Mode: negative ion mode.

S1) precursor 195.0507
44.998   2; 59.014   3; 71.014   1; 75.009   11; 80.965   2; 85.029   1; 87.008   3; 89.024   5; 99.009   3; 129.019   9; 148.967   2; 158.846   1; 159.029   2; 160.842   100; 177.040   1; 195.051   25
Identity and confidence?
Ion formula C6H11O7-; adduct and structure open. Much of the strong signal is not assigned to this ion. The spectrum may be mixed. Retention 0.8 min. CE 30.

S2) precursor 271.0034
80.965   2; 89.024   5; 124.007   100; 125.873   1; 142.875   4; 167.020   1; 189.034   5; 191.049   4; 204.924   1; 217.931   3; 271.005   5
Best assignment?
Tentative composition C4H12N2NaO6S2-. This ion alone may not settle the call. Retention 0.8 min. CE 30.
Peak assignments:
  89.024 C3H5O3-
  124.007 C2H6NO3S-
  271.005 C4H12N2NaO6S2- (precursor)

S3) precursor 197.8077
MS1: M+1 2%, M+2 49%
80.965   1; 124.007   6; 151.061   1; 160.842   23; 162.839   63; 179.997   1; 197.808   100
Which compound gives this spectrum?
Likely inorganic or metal-containing ion. Retention 0.8 min. CE 30.

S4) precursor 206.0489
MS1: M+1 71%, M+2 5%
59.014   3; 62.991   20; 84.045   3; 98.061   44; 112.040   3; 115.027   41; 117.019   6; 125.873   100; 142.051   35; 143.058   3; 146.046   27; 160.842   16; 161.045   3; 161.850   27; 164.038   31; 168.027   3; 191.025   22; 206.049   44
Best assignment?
Precursor loses C2H2O to 164.038. No formula scored well. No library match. Retention 0.7 min. CE 30.

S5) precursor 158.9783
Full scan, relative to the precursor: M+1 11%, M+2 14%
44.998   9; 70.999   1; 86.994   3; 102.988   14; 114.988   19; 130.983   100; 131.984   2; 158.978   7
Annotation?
Reads as magnesium adduct ion (MgC3H3O6-). Retention 0.5 min. CE 30.

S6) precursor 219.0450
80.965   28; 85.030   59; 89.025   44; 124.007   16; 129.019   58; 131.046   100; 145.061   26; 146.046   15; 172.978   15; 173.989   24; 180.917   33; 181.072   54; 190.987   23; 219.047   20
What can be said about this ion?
No formula scored well. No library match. Retention 0.8 min. CE 30.

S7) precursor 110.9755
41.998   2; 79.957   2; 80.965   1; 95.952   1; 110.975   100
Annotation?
Ion formula CH3O4S-; adduct and structure open. Likely class: Organic sulfuric acids and derivatives. Retention 0.7 min. CE 30.
Peak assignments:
  80.965 HO3S-
  110.975 CH3O4S- (precursor)

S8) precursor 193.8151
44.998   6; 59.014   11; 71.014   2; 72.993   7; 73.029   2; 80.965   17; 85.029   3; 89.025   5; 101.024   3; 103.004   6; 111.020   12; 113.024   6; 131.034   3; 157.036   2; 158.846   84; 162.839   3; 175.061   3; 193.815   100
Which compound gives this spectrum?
No formula scored well. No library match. Retention 0.7 min. CE 30.

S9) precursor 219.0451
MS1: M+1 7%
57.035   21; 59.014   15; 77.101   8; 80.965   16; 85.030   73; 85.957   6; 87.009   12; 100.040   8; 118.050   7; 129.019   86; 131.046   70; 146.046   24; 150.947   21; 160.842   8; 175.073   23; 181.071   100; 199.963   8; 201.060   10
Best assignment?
No formula scored well. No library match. Retention 0.7 min. CE 30.

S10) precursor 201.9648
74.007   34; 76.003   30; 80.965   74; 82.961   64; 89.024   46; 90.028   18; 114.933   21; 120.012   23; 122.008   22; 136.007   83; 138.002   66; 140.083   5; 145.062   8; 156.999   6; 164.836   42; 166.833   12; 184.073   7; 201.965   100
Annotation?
Tentative composition C3H5FNO4S2-. Retention 0.8 min. CE 30.
Peak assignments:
  74.007 C2H4NS-
  80.965 HO3S-
  82.961 FO2S-
  89.024 C3H5O3-
  114.933 FO2S2-
  122.008 C3H5FNOS-
  138.002 C3H5FNO2S-
  201.965 C3H5FNO4S2- (precursor)

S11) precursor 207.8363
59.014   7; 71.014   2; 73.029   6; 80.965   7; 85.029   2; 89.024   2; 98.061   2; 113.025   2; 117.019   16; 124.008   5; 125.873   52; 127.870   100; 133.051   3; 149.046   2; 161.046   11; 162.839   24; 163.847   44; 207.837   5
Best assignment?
Likely inorganic or metal-containing ion. The spectrum may be mixed. Retention 0.7 min. CE 30.

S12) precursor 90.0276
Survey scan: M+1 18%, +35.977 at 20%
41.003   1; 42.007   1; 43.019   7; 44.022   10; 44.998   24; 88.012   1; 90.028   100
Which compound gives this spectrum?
Ion formula C3H5O3-; adduct and structure open. The selected precursor is its M+1 isotope peak. Retention 0.8 min. CE 30.

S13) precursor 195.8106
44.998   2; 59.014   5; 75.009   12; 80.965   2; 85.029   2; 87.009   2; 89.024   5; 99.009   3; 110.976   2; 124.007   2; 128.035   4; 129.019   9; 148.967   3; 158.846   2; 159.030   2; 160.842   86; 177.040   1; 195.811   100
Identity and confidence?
Likely inorganic or metal-containing ion. A better scan would help confirm this. Retention 0.8 min. CE 30.

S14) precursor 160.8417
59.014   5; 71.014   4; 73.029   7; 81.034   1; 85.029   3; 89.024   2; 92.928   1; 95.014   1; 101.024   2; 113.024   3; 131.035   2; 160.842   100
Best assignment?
No formula scored well. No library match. Retention 0.7 min. CE 30.

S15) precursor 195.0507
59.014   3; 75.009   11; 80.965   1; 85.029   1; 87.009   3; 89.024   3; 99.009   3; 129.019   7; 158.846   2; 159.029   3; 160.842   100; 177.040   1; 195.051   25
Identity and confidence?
Ion formula C6H11O7-; adduct and structure open. Much of the strong signal is not assigned to this ion. The spectrum may be mixed. Retention 0.7 min. CE 30.

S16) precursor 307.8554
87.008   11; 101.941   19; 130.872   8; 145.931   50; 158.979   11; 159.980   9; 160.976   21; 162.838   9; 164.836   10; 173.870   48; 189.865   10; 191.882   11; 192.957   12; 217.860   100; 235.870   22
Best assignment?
Likely inorganic or metal-containing ion. Retention 0.5 min. CE 30.

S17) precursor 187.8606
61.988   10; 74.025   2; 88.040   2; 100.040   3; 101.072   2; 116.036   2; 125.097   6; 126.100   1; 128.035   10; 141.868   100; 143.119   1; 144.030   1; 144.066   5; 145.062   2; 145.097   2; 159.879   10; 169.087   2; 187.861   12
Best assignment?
Likely inorganic or metal-containing ion. Retention 0.8 min. CE 30.

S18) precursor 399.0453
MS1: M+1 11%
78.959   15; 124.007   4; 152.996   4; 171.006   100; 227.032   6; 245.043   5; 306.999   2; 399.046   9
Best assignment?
[M-H]- of C9H22O13P2; best candidate, uncertain: bis(glycerophospho)glycerol, O=P(O)(OCC(O)CO)OCC(O)COP(=O)(O)OCC(O)CO. Retention 0.8 min. CE 30.
Peak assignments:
  78.959 O3P-
  152.996 C3H6O5P-
  171.006 C3H8O6P-
  227.032 C6H12O7P-
  245.043 C6H14O8P-
  399.046 C9H21O13P2- (precursor)
Structure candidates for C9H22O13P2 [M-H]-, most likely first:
  bis(glycerophospho)glycerol, O=P(O)(OCC(O)CO)OCC(O)COP(=O)(O)OCC(O)CO 64%
  O=P(O)(OCC(O)CO)OP(=O)(OCC(O)CO)OCC(O)CO 3%
  not listed 33%

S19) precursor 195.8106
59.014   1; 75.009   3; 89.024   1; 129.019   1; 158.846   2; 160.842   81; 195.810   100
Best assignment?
Likely inorganic or metal-containing ion. Retention 0.7 min. CE 30.

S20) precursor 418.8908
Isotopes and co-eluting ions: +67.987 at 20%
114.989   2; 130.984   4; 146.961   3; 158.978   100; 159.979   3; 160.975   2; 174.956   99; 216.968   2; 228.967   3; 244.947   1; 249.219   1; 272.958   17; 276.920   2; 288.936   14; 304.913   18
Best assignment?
Likely inorganic or metal-containing ion. Retention 0.5 min. CE 30.

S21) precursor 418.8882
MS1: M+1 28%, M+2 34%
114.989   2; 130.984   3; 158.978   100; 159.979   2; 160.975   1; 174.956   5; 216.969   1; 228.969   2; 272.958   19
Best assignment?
Likely inorganic or metal-containing ion. Retention 0.5 min. CE 30.

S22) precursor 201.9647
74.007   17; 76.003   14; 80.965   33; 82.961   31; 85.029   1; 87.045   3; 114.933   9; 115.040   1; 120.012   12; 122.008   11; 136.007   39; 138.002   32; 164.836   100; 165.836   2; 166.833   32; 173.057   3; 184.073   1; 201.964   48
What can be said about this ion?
Tentative composition C3H5FNO4S2-. The spectrum may be mixed. Retention 0.7 min. CE 30.

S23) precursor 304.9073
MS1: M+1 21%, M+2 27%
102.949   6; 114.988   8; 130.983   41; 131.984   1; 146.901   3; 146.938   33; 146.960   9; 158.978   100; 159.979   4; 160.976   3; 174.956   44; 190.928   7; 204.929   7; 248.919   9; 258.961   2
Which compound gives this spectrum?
Likely inorganic or metal-containing ion. Retention 0.5 min. CE 30.

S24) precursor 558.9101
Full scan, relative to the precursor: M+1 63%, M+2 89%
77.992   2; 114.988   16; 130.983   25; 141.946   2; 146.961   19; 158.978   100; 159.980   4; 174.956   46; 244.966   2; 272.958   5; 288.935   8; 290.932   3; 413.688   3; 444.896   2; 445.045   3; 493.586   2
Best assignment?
Likely inorganic or metal-containing ion. Retention 0.5 min. CE 30.

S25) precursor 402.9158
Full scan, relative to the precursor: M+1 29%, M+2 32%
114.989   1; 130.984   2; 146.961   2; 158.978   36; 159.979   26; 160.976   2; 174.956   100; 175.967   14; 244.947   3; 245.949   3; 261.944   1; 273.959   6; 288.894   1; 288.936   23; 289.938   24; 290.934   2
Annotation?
Likely inorganic or metal-containing ion. Retention 0.5 min. CE 30.

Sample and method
Organism: Mus musculus
Acquired on: Thermo Orbitrap Exploris 120
Run details: dose: 24 mg/kg; treatment: sodium fluoride (gavage); strain: C57BL/6J; extract: 80% methanol-water; material: ileal contents; time: 8 weeks
Study: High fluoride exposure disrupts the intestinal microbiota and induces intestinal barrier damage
